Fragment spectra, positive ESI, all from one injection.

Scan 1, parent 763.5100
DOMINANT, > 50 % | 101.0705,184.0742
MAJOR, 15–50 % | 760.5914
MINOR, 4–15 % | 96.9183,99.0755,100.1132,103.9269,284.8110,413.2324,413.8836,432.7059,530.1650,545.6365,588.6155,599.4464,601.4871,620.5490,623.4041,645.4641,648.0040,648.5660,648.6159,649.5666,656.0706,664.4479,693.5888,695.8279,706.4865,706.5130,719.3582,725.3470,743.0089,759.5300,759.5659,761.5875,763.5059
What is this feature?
Small ions: 101.0705 C4H9N2O+, 100.1132 C6H14N+. No confident formula. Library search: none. Retention time: 6.3 min.

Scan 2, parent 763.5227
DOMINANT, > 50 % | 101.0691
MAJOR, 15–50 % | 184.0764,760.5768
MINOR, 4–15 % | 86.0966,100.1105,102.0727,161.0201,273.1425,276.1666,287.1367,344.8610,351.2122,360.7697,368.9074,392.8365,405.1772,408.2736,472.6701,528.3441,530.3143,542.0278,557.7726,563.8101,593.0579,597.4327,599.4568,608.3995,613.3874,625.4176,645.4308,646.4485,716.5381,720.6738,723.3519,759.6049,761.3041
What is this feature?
Small ions: 101.0691 C4H9N2O+, 100.1105 C6H14N+, 86.0966 C5H12N+. No confident formula. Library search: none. Retention time: 6.3 min.

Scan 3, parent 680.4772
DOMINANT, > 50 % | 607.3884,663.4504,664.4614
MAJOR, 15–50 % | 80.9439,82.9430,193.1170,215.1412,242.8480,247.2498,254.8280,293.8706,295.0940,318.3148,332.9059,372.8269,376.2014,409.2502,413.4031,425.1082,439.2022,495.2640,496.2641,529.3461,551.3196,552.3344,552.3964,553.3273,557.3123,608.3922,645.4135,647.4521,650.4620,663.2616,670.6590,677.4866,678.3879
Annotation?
Tentative composition C42H67NO4P+. Retention time: 6.3 min.
Peaks: 663.4504 C42H64O4P+ loss of NH3; 650.4620 C41H65NO3P+ loss of CH2O; 607.3884 C38H56O4P+ loss of C4H11N; 529.3461 C32H50O4P+; 496.2641 C29H39NO4P+; 495.2640 C30H40O4P+; 439.2022 C26H32O4P+; 409.2502 C23H38O4P+; 376.2014 C21H31NO3P+; 318.3148 C22H40N+; 215.1412 C15H19O+

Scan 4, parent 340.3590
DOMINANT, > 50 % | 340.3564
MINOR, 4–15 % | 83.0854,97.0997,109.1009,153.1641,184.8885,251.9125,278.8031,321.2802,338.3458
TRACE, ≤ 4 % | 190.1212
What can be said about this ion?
Tentative composition C22H46NO+. A better scan would help confirm this. Retention time: 6.3 min.

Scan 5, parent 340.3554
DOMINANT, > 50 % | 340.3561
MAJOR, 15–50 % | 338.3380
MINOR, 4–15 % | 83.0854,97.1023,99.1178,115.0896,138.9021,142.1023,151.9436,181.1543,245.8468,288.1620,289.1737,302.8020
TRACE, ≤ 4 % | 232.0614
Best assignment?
Tentative composition C22H46NO+. A better scan would help confirm this. Retention time: 6.3 min.

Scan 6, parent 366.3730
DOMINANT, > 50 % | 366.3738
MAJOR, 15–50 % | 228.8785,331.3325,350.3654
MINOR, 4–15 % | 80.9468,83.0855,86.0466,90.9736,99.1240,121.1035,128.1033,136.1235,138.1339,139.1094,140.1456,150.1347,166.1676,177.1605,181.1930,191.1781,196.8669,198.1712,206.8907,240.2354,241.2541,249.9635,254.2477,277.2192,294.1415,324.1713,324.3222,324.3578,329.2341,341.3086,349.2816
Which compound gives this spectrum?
Tentative composition C24H48NO+. A better scan would help confirm this. Retention time: 6.3 min.

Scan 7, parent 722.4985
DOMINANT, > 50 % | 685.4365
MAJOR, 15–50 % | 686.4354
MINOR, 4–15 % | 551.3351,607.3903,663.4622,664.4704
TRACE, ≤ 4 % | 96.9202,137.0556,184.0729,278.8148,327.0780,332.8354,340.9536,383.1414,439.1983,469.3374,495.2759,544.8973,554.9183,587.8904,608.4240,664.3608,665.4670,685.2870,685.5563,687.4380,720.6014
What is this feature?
Ranked ion formulas (unconfirmed): C37H73NO10P+, score 0.10. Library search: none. Retention time: 6.3 min.

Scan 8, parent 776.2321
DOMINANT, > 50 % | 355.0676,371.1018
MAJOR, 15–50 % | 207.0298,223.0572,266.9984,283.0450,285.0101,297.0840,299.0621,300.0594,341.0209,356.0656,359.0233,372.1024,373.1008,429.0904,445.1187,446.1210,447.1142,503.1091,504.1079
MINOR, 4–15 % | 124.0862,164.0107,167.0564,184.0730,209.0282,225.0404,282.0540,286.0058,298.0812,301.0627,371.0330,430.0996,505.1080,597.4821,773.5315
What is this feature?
Likely siloxane background ion. A better scan would help confirm this. Retention time: 6.4 min.

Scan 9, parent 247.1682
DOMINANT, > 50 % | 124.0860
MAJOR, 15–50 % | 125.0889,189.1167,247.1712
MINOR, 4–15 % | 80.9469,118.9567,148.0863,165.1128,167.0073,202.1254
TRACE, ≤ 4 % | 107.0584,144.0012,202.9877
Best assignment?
Tentative composition C12H19N6+. A better scan would help confirm this. Retention time: 6.6 min.
Peaks: 165.1128 C8H13N4+ loss of C4H6N2; 148.0863 C8H10N3+ loss of C4H9N3; 124.0860 C6H10N3+

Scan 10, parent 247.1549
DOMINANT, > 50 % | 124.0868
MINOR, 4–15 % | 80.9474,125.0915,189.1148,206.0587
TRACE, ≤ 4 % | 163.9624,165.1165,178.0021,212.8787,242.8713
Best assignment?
Ranked ion formulas (unconfirmed): C12H23O5+, score 0.11. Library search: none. Retention time: 6.7 min.

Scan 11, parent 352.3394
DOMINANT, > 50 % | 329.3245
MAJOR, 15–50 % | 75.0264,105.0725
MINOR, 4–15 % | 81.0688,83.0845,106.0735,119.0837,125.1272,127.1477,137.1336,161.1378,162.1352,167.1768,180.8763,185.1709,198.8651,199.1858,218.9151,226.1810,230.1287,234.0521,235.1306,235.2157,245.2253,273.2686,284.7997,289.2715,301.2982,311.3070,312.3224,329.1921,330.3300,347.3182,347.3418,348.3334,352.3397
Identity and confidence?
Small ions: 137.1336 C10H17+, 127.1477 C9H19+, 83.0845 C6H11+. No confident formula. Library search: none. Retention time: 6.7 min.

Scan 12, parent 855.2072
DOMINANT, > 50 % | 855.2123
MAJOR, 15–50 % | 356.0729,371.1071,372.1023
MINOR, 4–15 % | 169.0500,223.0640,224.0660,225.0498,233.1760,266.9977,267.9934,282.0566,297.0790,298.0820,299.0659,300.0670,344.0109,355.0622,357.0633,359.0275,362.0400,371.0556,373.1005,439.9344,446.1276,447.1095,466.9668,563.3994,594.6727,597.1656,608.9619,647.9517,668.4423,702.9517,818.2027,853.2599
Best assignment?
Likely siloxane background ion. A better scan would help confirm this. Retention time: 6.8 min.

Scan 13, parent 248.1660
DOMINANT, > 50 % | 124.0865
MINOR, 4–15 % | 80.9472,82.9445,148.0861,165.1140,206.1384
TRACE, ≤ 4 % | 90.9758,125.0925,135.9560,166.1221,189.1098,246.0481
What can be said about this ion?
Ranked ion formulas (unconfirmed): C15H22NO2+, score 0.45. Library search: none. Retention time: 6.9 min.

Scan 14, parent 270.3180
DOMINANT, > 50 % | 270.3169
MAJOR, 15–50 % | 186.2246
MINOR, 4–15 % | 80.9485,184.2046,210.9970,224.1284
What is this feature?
Tentative composition C18H40N+. A better scan would help confirm this. Retention time: 7.0 min.

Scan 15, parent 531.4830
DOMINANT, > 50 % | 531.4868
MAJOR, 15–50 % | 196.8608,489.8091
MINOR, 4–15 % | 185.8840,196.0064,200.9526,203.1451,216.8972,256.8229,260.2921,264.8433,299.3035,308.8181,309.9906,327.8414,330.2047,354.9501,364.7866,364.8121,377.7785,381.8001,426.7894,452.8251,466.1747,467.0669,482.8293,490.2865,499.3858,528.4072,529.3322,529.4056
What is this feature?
Composition C32H64N2NaO2+; not identified further. Another ion of the same compound would help confirm this. Much of the strong signal is not assigned to this ion. Retention time: 7.0 min.

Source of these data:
Species: Homo sapiens
Acquired on: maXis
Study: DrugMetabolism
Tags: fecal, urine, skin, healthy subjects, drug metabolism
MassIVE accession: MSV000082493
